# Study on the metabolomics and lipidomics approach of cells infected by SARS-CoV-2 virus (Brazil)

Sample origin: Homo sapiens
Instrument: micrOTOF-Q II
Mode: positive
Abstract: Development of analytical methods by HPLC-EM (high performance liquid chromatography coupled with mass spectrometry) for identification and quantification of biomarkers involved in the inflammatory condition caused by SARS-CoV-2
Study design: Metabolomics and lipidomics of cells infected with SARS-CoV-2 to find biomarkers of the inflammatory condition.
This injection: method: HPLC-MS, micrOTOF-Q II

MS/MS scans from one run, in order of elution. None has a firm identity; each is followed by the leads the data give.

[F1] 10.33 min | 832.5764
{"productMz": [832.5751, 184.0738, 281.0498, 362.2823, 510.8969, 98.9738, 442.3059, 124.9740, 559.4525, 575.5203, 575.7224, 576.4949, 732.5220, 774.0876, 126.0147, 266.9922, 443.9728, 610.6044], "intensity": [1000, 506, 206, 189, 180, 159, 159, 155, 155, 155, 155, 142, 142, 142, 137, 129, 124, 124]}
Ion formula C46H84NNaO8P+; adduct and structure open. This ion alone may not settle the call.

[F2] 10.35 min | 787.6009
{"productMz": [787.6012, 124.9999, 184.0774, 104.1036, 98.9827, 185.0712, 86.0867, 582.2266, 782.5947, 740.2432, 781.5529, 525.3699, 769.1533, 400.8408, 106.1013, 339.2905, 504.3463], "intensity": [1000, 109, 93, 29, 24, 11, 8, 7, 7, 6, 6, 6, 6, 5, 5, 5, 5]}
Best ion formula, uncertain: C44H85NO8P+. The selected precursor is its M+1 isotope peak. Estimated probability 0.71.

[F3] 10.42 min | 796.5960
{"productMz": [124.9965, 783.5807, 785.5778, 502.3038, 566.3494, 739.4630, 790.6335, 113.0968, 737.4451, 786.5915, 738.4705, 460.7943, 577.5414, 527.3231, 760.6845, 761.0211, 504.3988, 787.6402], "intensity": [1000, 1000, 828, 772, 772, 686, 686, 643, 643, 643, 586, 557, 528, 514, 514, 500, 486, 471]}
Fragments with one fitting formula: 113.0968 C7H13O+.
